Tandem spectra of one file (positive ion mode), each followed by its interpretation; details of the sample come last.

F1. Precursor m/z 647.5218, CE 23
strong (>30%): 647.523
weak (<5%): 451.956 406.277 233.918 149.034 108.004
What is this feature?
The ion is C38H72NaO6+. Another ion of the same compound would help confirm this. The spectrum may be mixed. Elutes at 630 s.

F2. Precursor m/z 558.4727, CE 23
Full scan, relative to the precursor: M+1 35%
strong (>30%): 541.398 397.331 [C24H45O4+] 346.324 133.086 108.958 89.060
Annotation?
C32H64NO6+; most likely C32H60O6 as [M+NH4]+. No structure assigned. (p = 0.95). Elutes at 630 s.

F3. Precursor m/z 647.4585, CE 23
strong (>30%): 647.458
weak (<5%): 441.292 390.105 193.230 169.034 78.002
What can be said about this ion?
Tentatively Irgafos 168, CC(C)(C)c1ccc(OP(Oc2ccc(C(C)(C)C)cc2C(C)(C)C)Oc2ccc(C(C)(C)C)cc2C(C)(C)C)c(C(C)(C)C)c1 (C42H63O3P, [M+H]+). The spectrum may be mixed. Elutes at 631 s.

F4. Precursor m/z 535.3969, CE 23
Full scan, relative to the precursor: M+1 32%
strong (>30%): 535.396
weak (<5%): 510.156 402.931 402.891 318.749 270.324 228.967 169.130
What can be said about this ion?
Ion formula probably C30H56NaO6+. Another ion of the same compound would help confirm this. Elutes at 631 s.

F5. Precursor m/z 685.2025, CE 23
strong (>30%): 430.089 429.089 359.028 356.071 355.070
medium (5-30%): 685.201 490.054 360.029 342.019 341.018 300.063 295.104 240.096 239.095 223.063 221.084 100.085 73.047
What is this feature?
Likely siloxane background ion. (p = 0.95) The spectrum may be mixed. Elutes at 631 s.

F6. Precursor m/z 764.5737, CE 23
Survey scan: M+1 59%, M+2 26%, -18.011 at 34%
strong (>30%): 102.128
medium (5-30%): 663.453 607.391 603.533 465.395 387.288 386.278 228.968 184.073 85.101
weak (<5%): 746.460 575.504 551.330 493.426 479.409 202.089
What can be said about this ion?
Unassigned. Elutes at 632 s.

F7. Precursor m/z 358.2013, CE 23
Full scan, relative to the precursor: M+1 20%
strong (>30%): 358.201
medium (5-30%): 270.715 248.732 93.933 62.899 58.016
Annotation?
Ion formula probably C21H28NO4+. This scan alone may not settle the call. Elutes at 633 s.

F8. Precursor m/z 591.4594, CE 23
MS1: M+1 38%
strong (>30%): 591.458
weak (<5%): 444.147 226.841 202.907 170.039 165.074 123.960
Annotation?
Ion formula probably C34H64NaO6+. This scan alone may not settle the call. Elutes at 633 s.

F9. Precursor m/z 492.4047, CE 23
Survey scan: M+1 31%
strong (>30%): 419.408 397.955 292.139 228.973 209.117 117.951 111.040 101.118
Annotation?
Ion formula probably C30H54NO4+. Some main peaks are unassigned, so the spectrum may be mixed. Elutes at 634 s.

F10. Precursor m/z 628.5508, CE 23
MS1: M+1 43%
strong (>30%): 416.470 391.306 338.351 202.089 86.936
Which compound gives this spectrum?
Ion formula probably C37H74NO6+. Some main peaks are unassigned, so the spectrum may be mixed. Elutes at 634 s.

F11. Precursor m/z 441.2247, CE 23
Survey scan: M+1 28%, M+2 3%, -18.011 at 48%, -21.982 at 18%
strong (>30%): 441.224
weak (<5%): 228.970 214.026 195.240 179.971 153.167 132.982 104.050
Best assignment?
Ion formula probably C24H34NaO6+. Another ion of the same compound would help confirm this. Elutes at 634 s.

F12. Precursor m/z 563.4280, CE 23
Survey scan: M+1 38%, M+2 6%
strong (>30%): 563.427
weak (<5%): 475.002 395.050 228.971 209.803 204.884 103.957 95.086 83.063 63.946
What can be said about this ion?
Ion formula probably C32H60NaO6+. Another ion of the same compound would help confirm this. Elutes at 635 s.

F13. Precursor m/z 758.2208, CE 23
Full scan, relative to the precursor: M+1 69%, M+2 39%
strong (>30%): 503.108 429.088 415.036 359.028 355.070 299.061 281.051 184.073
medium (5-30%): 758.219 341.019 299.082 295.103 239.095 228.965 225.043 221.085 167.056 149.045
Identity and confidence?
No annotation. Elutes at 635 s.

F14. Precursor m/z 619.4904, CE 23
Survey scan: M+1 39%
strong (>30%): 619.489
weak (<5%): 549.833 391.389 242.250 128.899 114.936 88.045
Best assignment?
Ion formula probably C36H68NaO6+. Elutes at 639 s.

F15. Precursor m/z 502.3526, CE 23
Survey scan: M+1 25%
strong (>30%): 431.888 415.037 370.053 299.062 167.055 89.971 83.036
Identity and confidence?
Likely siloxane background ion. This scan alone may not settle the call. (p = 0.93). Elutes at 639 s.

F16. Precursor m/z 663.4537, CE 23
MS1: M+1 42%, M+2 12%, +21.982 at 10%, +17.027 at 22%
strong (>30%): 663.452 [C42H64O4P+ (precursor)] 607.391 [C38H56O4P+] 551.328 [C34H48O4P+]
medium (5-30%): 495.266 [C30H40O4P+] 381.356 380.351
Which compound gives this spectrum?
[M+H]+ of C42H63O4P, probably Tris(2,4-di-tert-butylphenyl)phosphate, CC(C)(C)c1ccc(OP(=O)(Oc2ccc(C(C)(C)C)cc2C(C)(C)C)Oc2ccc(C(C)(C)C)cc2C(C)(C)C)c(C(C)(C)C)c1. Likely class: Organic phosphoric acids and derivatives. (p = 0.78). Elutes at 639 s.
Structure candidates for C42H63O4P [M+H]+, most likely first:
  Tris(2,4-di-tert-butylphenyl)phosphate, CC(C)(C)c1ccc(OP(=O)(Oc2ccc(C(C)(C)C)cc2C(C)(C)C)Oc2ccc(C(C)(C)C)cc2C(C)(C)C)c(C(C)(C)C)c1, p=78%
  something else, p=22%

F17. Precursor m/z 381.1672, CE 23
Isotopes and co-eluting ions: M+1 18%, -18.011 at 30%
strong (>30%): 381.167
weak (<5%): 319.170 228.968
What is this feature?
Ion formula probably C21H26NaO5+. Another ion of the same compound would help confirm this. Elutes at 640 s.

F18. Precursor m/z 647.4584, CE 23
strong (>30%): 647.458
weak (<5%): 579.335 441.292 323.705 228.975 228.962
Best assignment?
Ion formula probably C42H64O3P+. This scan alone may not settle the call. The spectrum may be mixed. Elutes at 642 s.

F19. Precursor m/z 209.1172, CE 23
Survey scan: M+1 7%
strong (>30%): 209.117 [C12H17O3+ (precursor)] 135.080 [C9H11O+]
weak (<5%): 202.078
Which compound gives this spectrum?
C12H17O3+; most likely C12H16O3 as [M+H]+. No structure assigned. (p = 0.80). Elutes at 643 s.

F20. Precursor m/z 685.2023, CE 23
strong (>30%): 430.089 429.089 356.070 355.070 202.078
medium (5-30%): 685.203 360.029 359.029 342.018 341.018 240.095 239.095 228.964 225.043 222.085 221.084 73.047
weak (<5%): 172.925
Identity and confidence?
Likely siloxane background ion. (p = 0.95) The spectrum may be mixed. Elutes at 643 s.

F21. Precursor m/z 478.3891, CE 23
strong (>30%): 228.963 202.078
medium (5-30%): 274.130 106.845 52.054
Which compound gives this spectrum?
Ion formula probably C29H52NO4+. The spectrum may be mixed. Elutes at 643 s.

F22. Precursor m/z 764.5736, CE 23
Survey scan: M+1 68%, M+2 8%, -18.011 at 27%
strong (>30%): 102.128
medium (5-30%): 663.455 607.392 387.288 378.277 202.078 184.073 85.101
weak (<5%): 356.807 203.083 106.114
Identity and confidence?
No annotation. Elutes at 643 s.

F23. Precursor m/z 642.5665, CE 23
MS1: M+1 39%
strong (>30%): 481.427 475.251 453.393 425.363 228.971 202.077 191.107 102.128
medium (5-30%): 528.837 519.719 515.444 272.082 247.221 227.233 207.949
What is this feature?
The ion is C38H76NO6+. Elutes at 644 s.

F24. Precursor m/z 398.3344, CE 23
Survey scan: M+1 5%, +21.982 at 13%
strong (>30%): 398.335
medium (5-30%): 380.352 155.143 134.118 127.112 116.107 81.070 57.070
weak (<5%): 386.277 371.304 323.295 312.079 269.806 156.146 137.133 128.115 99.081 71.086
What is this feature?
The ion is C24H45O4+. What was isolated is the M+1 isotope of that ion. Elutes at 645 s.

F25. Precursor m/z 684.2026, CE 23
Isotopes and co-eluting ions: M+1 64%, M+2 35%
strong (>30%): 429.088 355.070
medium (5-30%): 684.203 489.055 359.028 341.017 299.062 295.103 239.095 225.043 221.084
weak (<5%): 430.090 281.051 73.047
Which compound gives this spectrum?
Likely siloxane background ion. (p = 0.95). Elutes at 646 s.

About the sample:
Source: Homo sapiens
Mass spectrometer: Thermo Orbitrap Exploris 240
Sample metadata: material: cultured fibroblast cells; time: 72 hours post infection; treatment: HCMV infection (TB40/E-GFP); strain: HFF-hTERT fibroblasts
Study: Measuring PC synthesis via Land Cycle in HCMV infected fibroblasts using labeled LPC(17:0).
